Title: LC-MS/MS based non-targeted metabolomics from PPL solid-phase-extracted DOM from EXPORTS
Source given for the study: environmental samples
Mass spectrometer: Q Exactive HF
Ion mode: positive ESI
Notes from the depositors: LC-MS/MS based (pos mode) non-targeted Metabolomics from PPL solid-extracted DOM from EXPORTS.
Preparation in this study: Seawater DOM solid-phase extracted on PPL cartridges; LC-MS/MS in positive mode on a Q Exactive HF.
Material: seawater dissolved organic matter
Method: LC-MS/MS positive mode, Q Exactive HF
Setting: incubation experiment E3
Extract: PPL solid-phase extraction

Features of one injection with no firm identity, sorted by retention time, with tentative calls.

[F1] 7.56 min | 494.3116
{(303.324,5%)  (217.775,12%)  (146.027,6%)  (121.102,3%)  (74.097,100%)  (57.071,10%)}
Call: By mass alone: 74.097 C4H12N+. Tentative formulas, best first: C27H44NO7+, score 0.42. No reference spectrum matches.

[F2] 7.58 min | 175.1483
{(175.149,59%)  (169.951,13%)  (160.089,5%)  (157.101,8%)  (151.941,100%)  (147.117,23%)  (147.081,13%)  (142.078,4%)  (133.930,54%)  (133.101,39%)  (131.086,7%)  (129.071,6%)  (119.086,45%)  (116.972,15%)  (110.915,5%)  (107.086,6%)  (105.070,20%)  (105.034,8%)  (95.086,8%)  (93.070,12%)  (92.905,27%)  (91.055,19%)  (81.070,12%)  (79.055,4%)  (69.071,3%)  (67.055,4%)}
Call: Composition C13H19+; not identified further. Possibly formed in the source.

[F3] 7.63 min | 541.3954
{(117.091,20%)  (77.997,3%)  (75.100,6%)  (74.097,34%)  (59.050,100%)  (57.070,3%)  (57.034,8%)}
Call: [M+H]+ of C27H56O10, probably PPG (9), CC(O)COC(C)COC(C)COC(C)COC(C)COC(C)COC(C)COC(C)COC(C)CO. Class: Organooxygen compounds.
Peak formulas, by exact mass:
117.091 = C6H13O2+
59.050 = C3H7O+
57.034 = C3H5O+
Structure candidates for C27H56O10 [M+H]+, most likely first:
72% PPG (9), CC(O)COC(C)COC(C)COC(C)COC(C)COC(C)COC(C)COC(C)COC(C)CO
28% not listed

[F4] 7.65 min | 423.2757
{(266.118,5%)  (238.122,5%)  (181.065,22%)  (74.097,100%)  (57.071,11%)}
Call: Tentative formulas, best first: C25H35N4O2+, score 0.61. The first would be C25H34N4O2 as [M+H]+. If C25H35N4O2+: main product ions: 266.118 C17H16NO2+, 181.065 C13H9O+, 74.097 C4H12N+, 57.071 C4H9+. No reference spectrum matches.

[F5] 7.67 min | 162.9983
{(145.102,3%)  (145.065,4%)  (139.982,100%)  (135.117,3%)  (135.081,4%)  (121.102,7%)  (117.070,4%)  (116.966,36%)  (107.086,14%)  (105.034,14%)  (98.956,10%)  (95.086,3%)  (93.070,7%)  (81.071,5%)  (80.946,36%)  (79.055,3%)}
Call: Likely inorganic or metal-containing ion. This scan alone may not settle the call.

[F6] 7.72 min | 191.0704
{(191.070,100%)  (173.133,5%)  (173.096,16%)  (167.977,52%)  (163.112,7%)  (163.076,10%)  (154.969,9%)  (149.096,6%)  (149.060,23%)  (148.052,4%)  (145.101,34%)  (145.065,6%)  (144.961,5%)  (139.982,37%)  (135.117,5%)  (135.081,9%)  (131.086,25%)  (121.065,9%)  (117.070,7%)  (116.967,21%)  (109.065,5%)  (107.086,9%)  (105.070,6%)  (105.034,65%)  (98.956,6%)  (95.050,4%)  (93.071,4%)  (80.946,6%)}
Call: Tentative composition C11H11O3+. This scan alone may not settle the call.

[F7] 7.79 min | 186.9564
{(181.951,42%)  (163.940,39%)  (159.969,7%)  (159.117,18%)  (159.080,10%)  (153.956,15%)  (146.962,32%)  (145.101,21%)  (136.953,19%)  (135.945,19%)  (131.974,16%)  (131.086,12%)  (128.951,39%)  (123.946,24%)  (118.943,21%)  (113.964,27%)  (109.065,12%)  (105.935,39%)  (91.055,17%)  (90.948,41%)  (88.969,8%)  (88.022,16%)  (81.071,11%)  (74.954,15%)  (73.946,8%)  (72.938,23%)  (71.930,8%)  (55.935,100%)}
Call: Likely inorganic or metal-containing ion.

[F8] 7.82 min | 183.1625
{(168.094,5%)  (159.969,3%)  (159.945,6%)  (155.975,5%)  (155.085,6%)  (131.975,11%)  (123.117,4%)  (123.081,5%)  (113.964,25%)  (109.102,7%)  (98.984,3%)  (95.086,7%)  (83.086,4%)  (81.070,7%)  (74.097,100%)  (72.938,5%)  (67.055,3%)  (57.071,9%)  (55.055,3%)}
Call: By mass alone: 109.102 C8H13+, 74.097 C4H12N+. No confident formula. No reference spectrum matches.

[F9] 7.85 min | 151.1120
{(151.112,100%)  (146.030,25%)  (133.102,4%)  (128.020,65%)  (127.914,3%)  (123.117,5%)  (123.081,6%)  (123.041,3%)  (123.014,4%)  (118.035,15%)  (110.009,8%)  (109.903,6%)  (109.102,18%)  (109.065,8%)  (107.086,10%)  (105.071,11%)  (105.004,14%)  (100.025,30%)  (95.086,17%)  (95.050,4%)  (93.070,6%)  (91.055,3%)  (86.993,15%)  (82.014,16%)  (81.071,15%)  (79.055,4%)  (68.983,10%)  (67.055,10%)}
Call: Composition C10H15O+; not identified further.

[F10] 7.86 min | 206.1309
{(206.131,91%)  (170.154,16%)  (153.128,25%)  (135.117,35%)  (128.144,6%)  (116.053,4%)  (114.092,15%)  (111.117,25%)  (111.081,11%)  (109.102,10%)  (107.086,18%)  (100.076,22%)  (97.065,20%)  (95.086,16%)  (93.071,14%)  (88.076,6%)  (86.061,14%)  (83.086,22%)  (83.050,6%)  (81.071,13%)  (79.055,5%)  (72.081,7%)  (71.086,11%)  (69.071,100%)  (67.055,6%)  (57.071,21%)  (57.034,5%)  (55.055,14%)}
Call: Mass differences fit HCl to 170.154. By mass alone: 170.154 C10H20NO+, 153.128 C10H17O+, 135.117 C10H15+, 128.144 C8H18N+, 114.092 C6H12NO+, 111.117 C8H15+, 111.081 C7H11O+, 109.102 C8H13+, 107.086 C8H11+, 100.076 C5H10NO+, 97.065 C6H9O+, 95.086 C7H11+, 93.071 C7H9+, 88.076 C4H10NO+, 86.061 C4H8NO+, 83.086 C6H11+, 81.071 C6H9+, 71.086 C5H11+, 67.055 C5H7+. No confident formula. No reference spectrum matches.

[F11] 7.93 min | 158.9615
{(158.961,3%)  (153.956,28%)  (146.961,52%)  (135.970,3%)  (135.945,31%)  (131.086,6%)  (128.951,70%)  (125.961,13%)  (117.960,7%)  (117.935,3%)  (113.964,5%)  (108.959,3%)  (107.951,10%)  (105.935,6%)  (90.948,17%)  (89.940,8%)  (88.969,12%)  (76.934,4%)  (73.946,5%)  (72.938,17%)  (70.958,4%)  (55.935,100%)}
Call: Likely inorganic or metal-containing ion.

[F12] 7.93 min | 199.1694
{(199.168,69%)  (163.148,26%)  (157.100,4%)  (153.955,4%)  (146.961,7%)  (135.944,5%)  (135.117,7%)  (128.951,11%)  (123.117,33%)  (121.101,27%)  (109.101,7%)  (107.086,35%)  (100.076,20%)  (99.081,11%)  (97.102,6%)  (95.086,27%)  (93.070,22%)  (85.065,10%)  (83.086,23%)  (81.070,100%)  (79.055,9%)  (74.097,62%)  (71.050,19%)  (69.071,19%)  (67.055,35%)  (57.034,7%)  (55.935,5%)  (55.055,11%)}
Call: Mass differences fit 2 H2O to 163.148. By mass alone: 123.117 C9H15+, 109.101 C8H13+, 99.081 C6H11O+, 97.102 C7H13+, 95.086 C7H11+, 85.065 C5H9O+, 83.086 C6H11+, 81.070 C6H9+, 71.050 C4H7O+, 69.071 C5H9+, 67.055 C5H7+. No confident formula. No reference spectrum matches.

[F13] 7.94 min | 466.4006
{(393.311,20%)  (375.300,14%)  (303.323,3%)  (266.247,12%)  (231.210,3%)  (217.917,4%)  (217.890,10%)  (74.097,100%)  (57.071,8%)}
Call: By mass alone: 74.097 C4H12N+. Tentative formulas, best first: C27H52N3O3+, score 0.27. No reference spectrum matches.

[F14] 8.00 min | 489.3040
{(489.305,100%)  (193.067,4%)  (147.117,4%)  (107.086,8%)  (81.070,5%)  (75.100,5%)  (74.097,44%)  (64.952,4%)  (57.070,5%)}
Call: Composition C23H46NaO9+; not identified further. This ion alone may not settle the call.

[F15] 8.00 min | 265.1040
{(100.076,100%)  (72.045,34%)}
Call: Tentative formulas, best first: C10H21N2O2S2+, score 0.59. The first would be C10H20N2O2S2 as [M+H]+. If C10H21N2O2S2+: main product ions: 100.076 C5H10NO+, 72.045 C3H6NO+. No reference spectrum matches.

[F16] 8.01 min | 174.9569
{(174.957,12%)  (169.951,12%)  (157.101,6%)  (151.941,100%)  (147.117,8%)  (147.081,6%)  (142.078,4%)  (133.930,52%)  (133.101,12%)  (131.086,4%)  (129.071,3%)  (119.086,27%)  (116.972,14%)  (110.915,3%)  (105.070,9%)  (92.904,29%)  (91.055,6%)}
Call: Likely inorganic or metal-containing ion.

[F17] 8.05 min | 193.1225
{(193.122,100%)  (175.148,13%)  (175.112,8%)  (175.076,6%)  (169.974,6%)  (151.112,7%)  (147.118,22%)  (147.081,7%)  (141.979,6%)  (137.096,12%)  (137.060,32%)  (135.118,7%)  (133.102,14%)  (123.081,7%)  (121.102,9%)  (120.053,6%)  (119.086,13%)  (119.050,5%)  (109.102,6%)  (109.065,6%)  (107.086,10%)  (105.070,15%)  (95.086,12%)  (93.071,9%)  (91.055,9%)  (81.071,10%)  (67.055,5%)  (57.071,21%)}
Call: Ion C12H17O2+, likely [M+H]+ of C12H16O2; structure open.
Peak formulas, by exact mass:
193.122 = C12H17O2+ (precursor)
175.112 = C12H15O+
151.112 = C10H15O+
147.118 = C11H15+
147.081 = C10H11O+
137.096 = C9H13O+
137.060 = C8H9O2+
135.118 = C10H15+
133.102 = C10H13+
123.081 = C8H11O+
121.102 = C9H13+
119.086 = C9H11+
119.050 = C8H7O+
109.102 = C8H13+
109.065 = C7H9O+
107.086 = C8H11+
105.070 = C8H9+
95.086 = C7H11+
93.071 = C7H9+
91.055 = C7H7+
81.071 = C6H9+
67.055 = C5H7+
57.071 = C4H9+

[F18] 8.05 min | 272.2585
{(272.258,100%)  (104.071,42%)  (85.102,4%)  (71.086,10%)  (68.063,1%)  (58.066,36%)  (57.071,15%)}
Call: Likely 2-(Dodecyldimethylammonio)acetate, CCCCCCCCCCCC[N+](C)(C)CC(=O)[O-] or a close isomer (C16H33NO2, [M+H]+).
Peak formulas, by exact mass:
272.258 = C16H34NO2+ (precursor)
104.071 = C4H10NO2+
85.102 = C6H13+
71.086 = C5H11+
58.066 = C3H8N+
57.071 = C4H9+
Structure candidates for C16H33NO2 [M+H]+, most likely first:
82% 2-(Dodecyldimethylammonio)acetate, CCCCCCCCCCCC[N+](C)(C)CC(=O)[O-]
18% not listed

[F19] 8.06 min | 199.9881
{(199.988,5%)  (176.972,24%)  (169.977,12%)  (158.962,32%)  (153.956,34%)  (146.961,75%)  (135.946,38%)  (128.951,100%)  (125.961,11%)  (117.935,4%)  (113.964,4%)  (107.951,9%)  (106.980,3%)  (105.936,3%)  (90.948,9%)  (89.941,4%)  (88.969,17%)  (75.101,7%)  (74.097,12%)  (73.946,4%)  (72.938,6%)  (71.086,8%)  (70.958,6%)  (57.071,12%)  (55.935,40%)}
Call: Likely inorganic or metal-containing ion.
